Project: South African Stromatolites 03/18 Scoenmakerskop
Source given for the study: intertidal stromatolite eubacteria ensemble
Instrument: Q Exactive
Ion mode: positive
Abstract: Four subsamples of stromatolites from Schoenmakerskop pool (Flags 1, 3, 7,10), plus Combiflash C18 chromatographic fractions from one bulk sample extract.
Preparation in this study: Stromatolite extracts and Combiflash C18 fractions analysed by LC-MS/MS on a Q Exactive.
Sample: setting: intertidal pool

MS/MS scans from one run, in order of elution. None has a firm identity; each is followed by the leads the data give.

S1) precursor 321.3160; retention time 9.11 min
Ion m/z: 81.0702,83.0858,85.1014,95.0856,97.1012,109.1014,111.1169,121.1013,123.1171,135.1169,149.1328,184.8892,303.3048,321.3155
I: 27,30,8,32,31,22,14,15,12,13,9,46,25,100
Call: The ion is C22H41O+. Class: Fatty Acyls. Possibly formed in the source. Confidence 1.00.
Peak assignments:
81.0702 C6H9+
83.0858 C6H11+
85.1014 C6H13+
95.0856 C7H11+
97.1012 C7H13+
109.1014 C8H13+
111.1169 C8H15+
121.1013 C9H13+
123.1171 C9H15+
135.1169 C10H15+
149.1328 C11H17+
303.3048 C22H39+
321.3155 C22H41O+ (precursor)

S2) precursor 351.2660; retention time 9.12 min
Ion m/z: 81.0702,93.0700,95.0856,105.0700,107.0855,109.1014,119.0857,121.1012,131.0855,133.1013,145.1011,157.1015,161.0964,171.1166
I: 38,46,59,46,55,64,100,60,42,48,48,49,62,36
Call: Fragments with one fitting formula: 171.1166 C13H15+, 157.1015 C12H13+, 145.1011 C11H13+, 133.1013 C10H13+, 131.0855 C10H11+, 121.1012 C9H13+, 119.0857 C9H11+, 109.1014 C8H13+, 107.0855 C8H11+, 105.0700 C8H9+, 95.0856 C7H11+, 93.0700 C7H9+, 81.0702 C6H9+. Tentative formulas, best first: C18H40O4P+ 0.14. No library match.

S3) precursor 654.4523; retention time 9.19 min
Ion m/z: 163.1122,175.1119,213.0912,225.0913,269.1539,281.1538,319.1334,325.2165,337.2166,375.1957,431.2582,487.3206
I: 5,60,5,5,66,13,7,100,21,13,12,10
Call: Tentatively CC(C)(C)c1ccc(O)c(Cc2cc(C(C)(C)C)cc(Cc3cc(C(C)(C)C)cc(Cc4cc(C(C)(C)C)ccc4O)c3O)c2O)c1 or a related isomer (C43H56O4, [M+NH4]+). Class: Benzene and substituted derivatives. Confidence 0.50.
Peak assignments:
163.1122 C11H15O+
175.1119 C12H15O+
213.0912 C14H13O2+
225.0913 C15H13O2+
269.1539 C18H21O2+
281.1538 C19H21O2+
319.1334 C21H19O3+
325.2165 C22H29O2+
337.2166 C23H29O2+
375.1957 C25H27O3+
431.2582 C29H35O3+
487.3206 C33H43O3+
Candidates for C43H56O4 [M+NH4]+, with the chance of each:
CC(C)(C)c1ccc(O)c(Cc2cc(C(C)(C)C)cc(Cc3cc(C(C)(C)C)cc(Cc4cc(C(C)(C)C)ccc4O)c3O)c2O)c1, p=28%
CC(C)(C)c1cc(Cc2ccc(O)c(C(C)(C)C)c2)c(O)c(Cc2cc(C(C)(C)C)cc(Cc3ccc(O)c(C(C)(C)C)c3)c2O)c1, p=6%
CC(C)(C)c1cc(C(c2ccc(O)c(C(C)(C)C)c2)C(C)(c2ccc(O)c(C(C)(C)C)c2)c2ccc(O)c(C(C)(C)C)c2)ccc1O, p=4%
not listed, p=62%

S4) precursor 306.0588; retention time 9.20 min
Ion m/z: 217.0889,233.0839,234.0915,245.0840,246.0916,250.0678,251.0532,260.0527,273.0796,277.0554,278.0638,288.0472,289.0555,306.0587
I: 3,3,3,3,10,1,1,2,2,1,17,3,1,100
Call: C18H12NO2S+; most likely C18H11NO2S as [M+H]+. No structure assigned. Confidence 0.75.
Peak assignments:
217.0889 C16H11N+•
233.0839 C16H11NO+•
234.0915 C16H12NO+
245.0840 C17H11NO+•
246.0916 C17H12NO+
251.0532 C16H11OS+
260.0527 C17H10NS+
273.0796 C18H11NO2+•
278.0638 C17H12NOS+
288.0472 C18H10NOS+
306.0587 C18H12NO2S+ (precursor)

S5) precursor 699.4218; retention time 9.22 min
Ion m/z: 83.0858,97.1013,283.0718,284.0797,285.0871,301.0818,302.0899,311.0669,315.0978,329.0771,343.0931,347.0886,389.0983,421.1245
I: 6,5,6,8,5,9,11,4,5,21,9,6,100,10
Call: Fragments with one fitting formula: 83.0858 C6H11+. Tentative formulas, best first: C39H59N2O9+ 0.21. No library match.

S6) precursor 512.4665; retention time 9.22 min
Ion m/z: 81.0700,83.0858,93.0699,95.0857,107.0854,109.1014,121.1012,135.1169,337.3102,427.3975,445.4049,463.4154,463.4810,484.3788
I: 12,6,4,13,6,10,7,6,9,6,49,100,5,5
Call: Tentative composition C31H62NO4+. Confidence 0.59.
Peak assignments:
81.0700 C6H9+
83.0858 C6H11+
93.0699 C7H9+
95.0857 C7H11+
107.0854 C8H11+
109.1014 C8H13+
121.1012 C9H13+
135.1169 C10H15+
337.3102 C22H41O2+
445.4049 C30H53O2+
463.4154 C30H55O3+

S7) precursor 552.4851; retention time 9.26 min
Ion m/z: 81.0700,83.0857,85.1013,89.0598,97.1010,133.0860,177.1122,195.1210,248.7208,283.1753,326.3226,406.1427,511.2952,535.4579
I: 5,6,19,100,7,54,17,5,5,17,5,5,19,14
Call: Tentatively CCCCCCCCCCCCCCCCCCOCCOCCOCCOCCOCCOCCO or a related isomer (C30H62O7, [M+NH4]+). Class: Organooxygen compounds. Confidence 0.63.
Peak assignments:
81.0700 C6H9+
83.0857 C6H11+
85.1013 C6H13+
97.1010 C7H13+
283.1753 C12H27O7+
535.4579 C30H63O7+
Candidates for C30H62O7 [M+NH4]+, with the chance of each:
CCCCCCCCCCCCCCCCCCOCCOCCOCCOCCOCCOCCO, p=63%
not listed, p=37%

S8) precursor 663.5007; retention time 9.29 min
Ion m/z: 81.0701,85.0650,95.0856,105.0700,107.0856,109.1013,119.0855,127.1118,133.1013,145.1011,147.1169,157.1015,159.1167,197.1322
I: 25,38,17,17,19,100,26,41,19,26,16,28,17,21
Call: Fragments with one fitting formula: 159.1167 C12H15+, 157.1015 C12H13+, 147.1169 C11H15+, 145.1011 C11H13+, 133.1013 C10H13+, 127.1118 C8H15O+, 119.0855 C9H11+, 109.1013 C8H13+, 107.0856 C8H11+, 105.0700 C8H9+, 95.0856 C7H11+, 85.0650 C5H9O+, 81.0701 C6H9+. Tentative formulas, best first: C43H67O5+ 0.16. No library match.

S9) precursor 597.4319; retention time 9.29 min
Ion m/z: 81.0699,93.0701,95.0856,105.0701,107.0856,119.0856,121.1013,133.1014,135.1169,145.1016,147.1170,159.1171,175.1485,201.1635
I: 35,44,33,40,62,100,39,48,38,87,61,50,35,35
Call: Tentative composition C41H57O3+. Confidence 0.54.
Peak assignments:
81.0699 C6H9+
93.0701 C7H9+
95.0856 C7H11+
105.0701 C8H9+
107.0856 C8H11+
119.0856 C9H11+
121.1013 C9H13+
133.1014 C10H13+
135.1169 C10H15+
145.1016 C11H13+
147.1170 C11H15+
159.1171 C12H15+
175.1485 C13H19+
201.1635 C15H21+

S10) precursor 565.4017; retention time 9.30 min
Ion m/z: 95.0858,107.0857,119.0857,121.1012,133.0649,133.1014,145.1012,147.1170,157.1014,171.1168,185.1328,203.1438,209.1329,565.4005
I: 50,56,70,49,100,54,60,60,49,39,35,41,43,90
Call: Fragments with one fitting formula: 171.1168 C13H15+, 157.1014 C12H13+, 147.1170 C11H15+, 145.1012 C11H13+, 133.1014 C10H13+, 121.1012 C9H13+, 119.0857 C9H11+, 107.0857 C8H11+, 95.0858 C7H11+. Tentative formulas, best first: C33H58O5P+ 0.26; C35H53N2O4+ 0.11. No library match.

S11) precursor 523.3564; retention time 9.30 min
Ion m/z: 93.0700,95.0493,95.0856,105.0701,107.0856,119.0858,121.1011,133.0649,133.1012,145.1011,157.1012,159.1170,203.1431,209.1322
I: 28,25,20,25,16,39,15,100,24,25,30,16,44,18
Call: Tentative formulas, best first: C29H51N2O4S+ 0.59; C37H47O2+ 0.21. Assuming C29H51N2O4S+: assigned ions: 203.1431 C14H19O+, 159.1170 C12H15+, 157.1012 C12H13+, 145.1011 C11H13+, 133.1012 C10H13+, 133.0649 C9H9O+, 121.1011 C9H13+, 119.0858 C9H11+, 107.0856 C8H11+, 105.0701 C8H9+, 95.0856 C7H11+, 95.0493 C6H7O+, 93.0700 C7H9+. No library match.

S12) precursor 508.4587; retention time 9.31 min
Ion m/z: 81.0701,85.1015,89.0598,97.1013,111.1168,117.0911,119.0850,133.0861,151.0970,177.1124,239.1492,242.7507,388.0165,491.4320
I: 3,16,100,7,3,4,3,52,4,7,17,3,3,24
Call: Tentatively 2-[2-[2-[2-(2-octadecoxyethoxy)ethoxy]ethoxy]ethoxy]ethanol, CCCCCCCCCCCCCCCCCCOCCOCCOCCOCCOCCO or a related isomer (C28H58O6, [M+NH4]+). Class: Organooxygen compounds. Confidence 0.59.
Peak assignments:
85.1015 C6H13+
97.1013 C7H13+
151.0970 C6H15O4+
239.1492 C10H23O6+
491.4320 C28H59O6+
Candidates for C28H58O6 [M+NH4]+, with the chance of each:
2-[2-[2-[2-(2-octadecoxyethoxy)ethoxy]ethoxy]ethoxy]ethanol, CCCCCCCCCCCCCCCCCCOCCOCCOCCOCCOCCO, p=59%
not listed, p=41%

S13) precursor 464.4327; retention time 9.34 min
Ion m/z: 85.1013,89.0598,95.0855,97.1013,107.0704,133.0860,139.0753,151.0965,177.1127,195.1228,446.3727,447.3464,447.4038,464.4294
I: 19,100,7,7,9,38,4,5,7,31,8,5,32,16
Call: Tentatively 2-[2-[2-(2-octadecoxyethoxy)ethoxy]ethoxy]ethanol, CCCCCCCCCCCCCCCCCCOCCOCCOCCOCCO or a related isomer (C26H54O5, [M+NH4]+). Class: Organooxygen compounds. Confidence 0.69.
Peak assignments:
85.1013 C6H13+
95.0855 C7H11+
97.1013 C7H13+
107.0704 C4H11O3+
139.0753 C8H11O2+
151.0965 C6H15O4+
195.1228 C8H19O5+
447.4038 C26H55O5+
464.4294 C26H58NO5+ (precursor)
Candidates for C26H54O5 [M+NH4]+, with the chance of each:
2-[2-[2-(2-octadecoxyethoxy)ethoxy]ethoxy]ethanol, CCCCCCCCCCCCCCCCCCOCCOCCOCCOCCO, p=69%
not listed, p=31%

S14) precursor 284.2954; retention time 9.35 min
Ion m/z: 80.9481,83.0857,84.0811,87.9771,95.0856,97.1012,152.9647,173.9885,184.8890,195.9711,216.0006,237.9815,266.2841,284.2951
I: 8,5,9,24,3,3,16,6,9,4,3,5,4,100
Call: C18H38NO+; most likely C18H37NO as [M+H]+. No structure assigned.

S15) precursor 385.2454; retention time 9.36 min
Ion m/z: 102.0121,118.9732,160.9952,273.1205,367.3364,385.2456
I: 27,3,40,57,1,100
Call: C19H37N4S2+; most likely C19H36N4S2 as [M+H]+. No structure assigned. Confidence 0.83.
Peak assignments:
118.9732 C2H3N2S2+
273.1205 C11H21N4S2+
385.2456 C19H37N4S2+ (precursor)
Candidates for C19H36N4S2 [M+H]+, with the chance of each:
4,6-bis(octylsulfanyl)-1,3,5-triazin-2-amine, CCCCCCCCSc1nc(N)nc(SCCCCCCCC)n1, p=23%
6-(dioctylamino)-1H-1,3,5-triazine-2,4-dithione, CCCCCCCCN(CCCCCCCC)c1nc(=S)[nH]c(=S)[nH]1, p=9%
CCCCC(CC)CSc1nc(N)nc(SCC(CC)CCCC)n1 (in silico), p=7%
6-[bis(2-ethylhexyl)amino]-1H-1,3,5-triazine-2,4-dithione, CCCCC(CC)CN(CC(CC)CCCC)c1nc(=S)[nH]c(=S)[nH]1, p=3%
not listed, p=58%

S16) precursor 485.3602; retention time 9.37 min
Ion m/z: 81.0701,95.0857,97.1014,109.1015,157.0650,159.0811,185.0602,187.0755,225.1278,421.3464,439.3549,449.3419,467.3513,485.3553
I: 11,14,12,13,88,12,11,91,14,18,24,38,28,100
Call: Losses from the precursor: CH2O2 to 439.3549. Fragments with one fitting formula: 109.1015 C8H13+, 97.1014 C7H13+, 95.0857 C7H11+, 81.0701 C6H9+. Formula: undetermined. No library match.

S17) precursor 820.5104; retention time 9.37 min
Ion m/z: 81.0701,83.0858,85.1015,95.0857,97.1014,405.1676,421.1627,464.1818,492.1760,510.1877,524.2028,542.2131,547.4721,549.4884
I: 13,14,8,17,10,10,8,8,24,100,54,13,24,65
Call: Tentative composition C38H80NO13P2+. Confidence 0.58.
Peak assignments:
81.0701 C6H9+
83.0858 C6H11+
85.1015 C6H13+
95.0857 C7H11+
97.1014 C7H13+
405.1676 C18H30O8P+
421.1627 C18H30O9P+
464.1818 C16H36NO10P2+
492.1760 C17H36NO11P2+
510.1877 C17H38NO12P2+
524.2028 C18H40NO12P2+
542.2131 C18H42NO13P2+
547.4721 C35H63O4+
549.4884 C35H65O4+

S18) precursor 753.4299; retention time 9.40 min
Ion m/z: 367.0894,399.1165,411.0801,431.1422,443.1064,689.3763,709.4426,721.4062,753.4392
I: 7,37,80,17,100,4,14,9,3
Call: Tentative formulas, best first: C40H62N2NaO10+ 0.32. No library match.

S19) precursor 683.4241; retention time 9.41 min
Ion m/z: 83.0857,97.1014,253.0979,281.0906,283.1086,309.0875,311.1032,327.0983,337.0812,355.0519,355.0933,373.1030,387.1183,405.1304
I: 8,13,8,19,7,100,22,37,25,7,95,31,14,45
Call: Fragments with one fitting formula: 97.1014 C7H13+, 83.0857 C6H11+. Formula: undetermined. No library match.

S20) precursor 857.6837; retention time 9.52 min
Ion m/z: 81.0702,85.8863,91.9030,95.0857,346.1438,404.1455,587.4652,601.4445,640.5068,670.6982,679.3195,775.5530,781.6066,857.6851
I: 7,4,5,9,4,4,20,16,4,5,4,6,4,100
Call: Tentative composition C51H94NaO8+.
Peak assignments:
81.0702 C6H9+
95.0857 C7H11+
587.4652 C35H64NaO5+
601.4445 C35H62NaO6+
640.5068 C39H69NaO5+•
857.6851 C51H94NaO8+ (precursor)

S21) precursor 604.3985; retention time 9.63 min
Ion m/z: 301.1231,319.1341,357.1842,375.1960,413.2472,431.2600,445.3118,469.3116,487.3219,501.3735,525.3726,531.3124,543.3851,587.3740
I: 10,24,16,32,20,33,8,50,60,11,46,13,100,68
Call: Tentative formulas, best first: C38H54NO5+ 0.37. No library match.

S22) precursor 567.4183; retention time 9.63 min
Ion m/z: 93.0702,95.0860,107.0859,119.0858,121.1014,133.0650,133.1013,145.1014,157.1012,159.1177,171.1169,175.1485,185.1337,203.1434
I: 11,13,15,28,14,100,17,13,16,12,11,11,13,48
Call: Tentatively 4'-hydroxyechinenone, CC(C=CC=C(C)C=CC1=C(C)C(=O)CCC1(C)C)=CC=CC=C(C)C=CC=C(C)C=CC1=C(C)C(O)CCC1(C)C or a related isomer (C40H54O2, [M+H]+). Class: Prenol lipids. Confidence 0.51.
Peak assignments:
93.0702 C7H9+
95.0860 C7H11+
107.0859 C8H11+
119.0858 C9H11+
121.1014 C9H13+
133.0650 C9H9O+
133.1013 C10H13+
145.1014 C11H13+
157.1012 C12H13+
159.1177 C12H15+
171.1169 C13H15+
175.1485 C13H19+
185.1337 C14H17+
203.1434 C14H19O+
Candidates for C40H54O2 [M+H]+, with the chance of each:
3'-Hydroxyechinenone, CC(C=CC=C(C)C=CC1=C(C)CC(O)CC1(C)C)=CC=CC=C(C)C=CC=C(C)C=CC1=C(C)C(=O)CCC1(C)C, p=17%
4'-hydroxyechinenone, CC(C=CC=C(C)C=CC1=C(C)C(=O)CCC1(C)C)=CC=CC=C(C)C=CC=C(C)C=CC1=C(C)C(O)CCC1(C)C, p=10%
CC(C=CC=C(C)C=CC1=C(C)C(=O)CCC1(C)C)=CC=CC=C(C)C=CC=C(C)C=CC1=C(C)CCC(O)C1(C)C, p=4%
not listed, p=69%

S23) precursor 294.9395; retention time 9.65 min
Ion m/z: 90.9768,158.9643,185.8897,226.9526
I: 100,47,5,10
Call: Likely inorganic or metal-containing ion. Confidence 0.80.

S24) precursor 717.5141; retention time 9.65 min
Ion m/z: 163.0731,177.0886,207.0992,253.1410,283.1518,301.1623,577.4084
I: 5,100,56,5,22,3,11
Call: Formula: undetermined. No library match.

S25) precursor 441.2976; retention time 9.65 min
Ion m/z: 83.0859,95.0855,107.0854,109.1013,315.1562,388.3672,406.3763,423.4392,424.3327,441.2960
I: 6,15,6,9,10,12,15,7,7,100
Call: C26H42NaO4+; most likely C26H42O4 as [M+Na]+. No structure assigned. Class: Benzene and substituted derivatives. Another ion of the same compound would help confirm this. Confidence 0.85.
Peak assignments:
83.0859 C6H11+
95.0855 C7H11+
107.0854 C8H11+
109.1013 C8H13+
315.1562 C17H24NaO4+
441.2960 C26H42NaO4+ (precursor)

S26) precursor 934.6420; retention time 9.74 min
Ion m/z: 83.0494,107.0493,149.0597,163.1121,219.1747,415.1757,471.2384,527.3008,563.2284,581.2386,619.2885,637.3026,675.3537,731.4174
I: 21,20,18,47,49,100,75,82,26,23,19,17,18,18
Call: Likely CC(C)(C)c1cc(CCC(=O)OCC(CO)(COC(=O)CCc2cc(C(C)(C)C)c(O)c(C(C)(C)C)c2)COC(=O)CCc2cc(C(C)(C)C)c(O)c(C(C)(C)C)c2)cc(C(C)(C)C)c1O (C56H84O10, [M+NH4]+). Confidence 0.75.
Peak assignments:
83.0494 C5H7O+
107.0493 C7H7O+ hydroxybenzyl
149.0597 C9H9O2+
163.1121 C11H15O+
219.1747 C15H23O+ (*Cc1cc(C(C)(C)C)c(O)c(C(C)(C)C)c1)
415.1757 C23H27O7+
471.2384 C27H35O7+
527.3008 C31H43O7+
581.2386 C32H37O10+
637.3026 C36H45O10+
Candidates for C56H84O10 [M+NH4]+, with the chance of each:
CC(C)(C)c1cc(CCC(=O)OCC(CO)(COC(=O)CCc2cc(C(C)(C)C)c(O)c(C(C)(C)C)c2)COC(=O)CCc2cc(C(C)(C)C)c(O)c(C(C)(C)C)c2)cc(C(C)(C)C)c1O, p=75%
not listed, p=25%

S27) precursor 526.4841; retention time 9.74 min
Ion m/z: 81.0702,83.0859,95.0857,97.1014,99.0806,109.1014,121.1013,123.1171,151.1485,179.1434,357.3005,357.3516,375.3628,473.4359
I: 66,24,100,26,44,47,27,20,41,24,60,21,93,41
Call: Tentative composition C32H64NO4+. Confidence 0.61.
Peak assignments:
81.0702 C6H9+
83.0859 C6H11+
95.0857 C7H11+
97.1014 C7H13+
99.0806 C6H11O+
109.1014 C8H13+
121.1013 C9H13+
123.1171 C9H15+
151.1485 C11H19+
179.1434 C12H19O+
357.3005 C21H41O4+
473.4359 C32H57O2+

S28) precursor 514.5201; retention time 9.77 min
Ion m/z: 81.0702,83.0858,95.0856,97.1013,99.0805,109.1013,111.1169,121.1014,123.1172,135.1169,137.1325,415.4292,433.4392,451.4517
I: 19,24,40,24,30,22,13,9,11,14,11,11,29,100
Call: C32H68NO3+; most likely C32H64O3 as [M+NH4]+. No structure assigned. Confidence 0.89.
Peak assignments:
81.0702 C6H9+
83.0858 C6H11+
95.0856 C7H11+
97.1013 C7H13+
99.0805 C6H11O+
109.1013 C8H13+
111.1169 C8H15+
121.1014 C9H13+
123.1172 C9H15+
135.1169 C10H15+
137.1325 C10H17+
415.4292 C30H55+
433.4392 C30H57O+
451.4517 C30H59O2+

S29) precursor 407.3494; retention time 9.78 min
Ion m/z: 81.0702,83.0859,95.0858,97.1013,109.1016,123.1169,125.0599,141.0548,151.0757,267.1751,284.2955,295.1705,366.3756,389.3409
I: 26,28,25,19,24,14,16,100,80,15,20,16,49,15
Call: Fragments with one fitting formula: 151.0757 C9H11O2+, 141.0548 C7H9O3+, 125.0599 C7H9O2+, 123.1169 C9H15+, 109.1016 C8H13+, 97.1013 C7H13+, 95.0858 C7H11+, 83.0859 C6H11+, 81.0702 C6H9+. Formula: undetermined. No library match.
